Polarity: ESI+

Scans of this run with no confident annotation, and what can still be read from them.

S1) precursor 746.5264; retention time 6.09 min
89.0584 4
133.0859 5 C6H13O3+
177.1142 5
227.2000 100 C14H27O2+
228.2022 14
729.5009 8 C36H73O14+
730.5059 7
746.5266 84 C36H76NO14+ precursor
[M+NH4]+ of C36H72O14; a weak lead is CCCCCCCCCCCC(=O)OCCOCCOCCOCCOCCOCCOCCOCCOCCOCCOCCOCCO or something close to it. Estimated probability 0.70.
Structure candidates for C36H72O14 [M+NH4]+, most likely first: CCCCCCCCCCCC(=O)OCCOCCOCCOCCOCCOCCOCCOCCOCCOCCOCCOCCO 0.70; something else 0.30

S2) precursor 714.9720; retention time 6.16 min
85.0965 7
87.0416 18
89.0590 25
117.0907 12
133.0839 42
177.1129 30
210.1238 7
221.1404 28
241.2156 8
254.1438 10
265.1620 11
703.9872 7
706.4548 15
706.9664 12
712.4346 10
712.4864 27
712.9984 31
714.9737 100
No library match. No formula scored well. By mass alone: 117.0907 C6H13O2+, 89.0590 C4H9O2+. Possible markers: 89.0590 (polyethylene glycol unit).

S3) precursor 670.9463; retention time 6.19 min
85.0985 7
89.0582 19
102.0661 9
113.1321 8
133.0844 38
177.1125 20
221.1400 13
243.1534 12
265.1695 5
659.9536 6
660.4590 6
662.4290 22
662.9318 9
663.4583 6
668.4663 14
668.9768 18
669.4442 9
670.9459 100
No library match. No formula scored well. By mass alone: 113.1321 C8H17+, 102.0661 C3H8N3O+.

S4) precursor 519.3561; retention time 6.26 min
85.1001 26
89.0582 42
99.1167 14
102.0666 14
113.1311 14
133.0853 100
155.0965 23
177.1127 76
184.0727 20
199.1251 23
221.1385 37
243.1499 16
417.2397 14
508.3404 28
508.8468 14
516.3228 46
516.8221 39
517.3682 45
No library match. No formula scored well. By mass alone: 133.0853 C6H13O3+, 99.1167 C7H15+. Possible markers: 133.0853 (polyethylene glycol unit).

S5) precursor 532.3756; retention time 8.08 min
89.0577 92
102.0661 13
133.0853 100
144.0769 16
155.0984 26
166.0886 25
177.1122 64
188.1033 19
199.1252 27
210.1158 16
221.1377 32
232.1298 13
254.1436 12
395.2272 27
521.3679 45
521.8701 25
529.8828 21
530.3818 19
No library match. No formula scored well. By mass alone: 144.0769 C5H10N3O2+, 133.0853 C6H13O3+, 102.0661 C3H8N3O+. Possible markers: 133.0853 (polyethylene glycol unit).

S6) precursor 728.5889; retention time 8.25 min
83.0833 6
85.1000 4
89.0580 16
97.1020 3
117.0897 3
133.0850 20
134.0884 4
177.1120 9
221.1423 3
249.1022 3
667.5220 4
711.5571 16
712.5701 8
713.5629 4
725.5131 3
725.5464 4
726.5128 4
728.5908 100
Ion formula C38H82NO11+; adduct and structure open.

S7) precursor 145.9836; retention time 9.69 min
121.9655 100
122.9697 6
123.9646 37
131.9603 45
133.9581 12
Reads as inorganic or metal-containing ion. Estimated probability 0.80.
